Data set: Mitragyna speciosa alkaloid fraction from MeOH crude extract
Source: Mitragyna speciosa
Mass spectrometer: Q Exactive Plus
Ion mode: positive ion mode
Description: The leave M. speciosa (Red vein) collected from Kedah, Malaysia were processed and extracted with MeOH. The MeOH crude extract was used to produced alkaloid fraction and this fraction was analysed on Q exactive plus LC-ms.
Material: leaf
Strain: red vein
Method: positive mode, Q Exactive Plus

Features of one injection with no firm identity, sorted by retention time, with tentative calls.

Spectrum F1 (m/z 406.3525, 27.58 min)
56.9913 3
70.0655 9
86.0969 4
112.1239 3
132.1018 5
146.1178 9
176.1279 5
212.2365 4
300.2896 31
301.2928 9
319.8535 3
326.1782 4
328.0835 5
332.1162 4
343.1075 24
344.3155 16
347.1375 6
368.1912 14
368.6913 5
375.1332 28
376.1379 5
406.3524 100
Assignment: Tentatively CCCCCCCCCCCCN(CCOCCO)CCOCCOCCO or a related isomer (C22H47NO5, [M+H]+).

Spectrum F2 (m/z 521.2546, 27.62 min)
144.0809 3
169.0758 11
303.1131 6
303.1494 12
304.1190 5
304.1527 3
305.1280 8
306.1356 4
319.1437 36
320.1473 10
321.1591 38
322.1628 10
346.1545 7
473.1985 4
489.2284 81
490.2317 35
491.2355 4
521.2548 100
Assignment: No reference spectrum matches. Tentative formulas, best first: C27H38KN4O4+ (95% of fragment height). Mass differences fit CH4O to 489.2284.

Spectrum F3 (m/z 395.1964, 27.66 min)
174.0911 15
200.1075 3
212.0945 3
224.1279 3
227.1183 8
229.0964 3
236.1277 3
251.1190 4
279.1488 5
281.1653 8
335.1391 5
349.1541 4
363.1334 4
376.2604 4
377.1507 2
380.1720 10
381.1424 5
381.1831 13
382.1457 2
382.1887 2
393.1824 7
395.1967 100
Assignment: Likely formula C23H26N2O4 ([M+H]+, ion C23H27N2O4+). Confidence 0.84.
Peaks:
- 395.1967 C23H27N2O4+ (precursor)
- 381.1831 C22H25N2O4+
- 380.1720 C22H24N2O4+•
- 349.1541 C21H21N2O3+
- 335.1391 C20H19N2O3+
- 281.1653 C18H21N2O+
- 279.1488 C18H19N2O+
- 251.1190 C16H15N2O+
- 236.1277 C13H18NO3+
- 229.0964 C13H13N2O2+
- 227.1183 C14H15N2O+
- 224.1279 C12H18NO3+
- 212.0945 C13H12N2O+•
- 200.1075 C13H14NO+
- 174.0911 C11H12NO+

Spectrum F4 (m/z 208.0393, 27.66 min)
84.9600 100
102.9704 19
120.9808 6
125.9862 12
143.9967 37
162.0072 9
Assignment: Likely calcium adduct ion: CaC7H10N3O2+. Confidence 0.80.

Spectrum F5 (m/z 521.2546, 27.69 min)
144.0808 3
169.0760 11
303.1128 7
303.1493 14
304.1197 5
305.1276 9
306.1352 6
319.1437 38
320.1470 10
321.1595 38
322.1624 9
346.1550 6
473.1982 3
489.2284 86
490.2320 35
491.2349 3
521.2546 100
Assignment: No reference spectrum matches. Tentative formulas, best first: C27H38KN4O4+ (95% of fragment height). Mass differences fit CH4O to 489.2284.

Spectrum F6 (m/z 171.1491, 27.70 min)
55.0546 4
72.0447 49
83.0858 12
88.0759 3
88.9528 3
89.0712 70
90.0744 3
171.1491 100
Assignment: Likely formula C9H18N2O ([M+H]+, ion C9H19N2O+). Confidence 0.90.
Ranked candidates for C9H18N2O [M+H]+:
- 3-Cyclohexyl-1,1-dimethylurea, CN(C)C(=O)NC1CCCCC1: 0.14
- none of these: 0.86
Peaks:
- 171.1491 C9H19N2O+ (precursor)
- 89.0712 C3H9N2O+
- 83.0858 C6H11+
- 72.0447 C3H6NO+
- 55.0546 C4H7+

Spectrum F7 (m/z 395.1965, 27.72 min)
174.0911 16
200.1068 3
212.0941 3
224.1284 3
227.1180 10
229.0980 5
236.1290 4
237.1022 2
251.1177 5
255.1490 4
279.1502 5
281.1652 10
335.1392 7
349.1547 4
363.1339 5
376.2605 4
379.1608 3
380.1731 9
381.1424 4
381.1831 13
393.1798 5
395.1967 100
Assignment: Likely formula C23H26N2O4 ([M+H]+, ion C23H27N2O4+). Confidence 0.85.
Peaks:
- 395.1967 C23H27N2O4+ (precursor)
- 381.1831 C22H25N2O4+
- 380.1731 C22H24N2O4+•
- 349.1547 C21H21N2O3+
- 335.1392 C20H19N2O3+
- 281.1652 C18H21N2O+
- 279.1502 C18H19N2O+
- 255.1490 C16H19N2O+
- 251.1177 C16H15N2O+
- 237.1022 C15H13N2O+
- 236.1290 C13H18NO3+
- 229.0980 C13H13N2O2+
- 227.1180 C14H15N2O+
- 224.1284 C12H18NO3+
- 212.0941 C13H12N2O+•
- 200.1068 C13H14NO+
- 174.0911 C11H12NO+

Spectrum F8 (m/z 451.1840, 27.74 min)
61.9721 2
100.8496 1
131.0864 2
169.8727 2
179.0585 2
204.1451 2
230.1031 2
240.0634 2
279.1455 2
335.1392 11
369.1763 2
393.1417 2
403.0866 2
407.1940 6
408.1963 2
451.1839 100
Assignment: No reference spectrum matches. Formula: undetermined. Mass differences fit CO2 to 407.1940. Small ions: 131.0864 C10H11+.
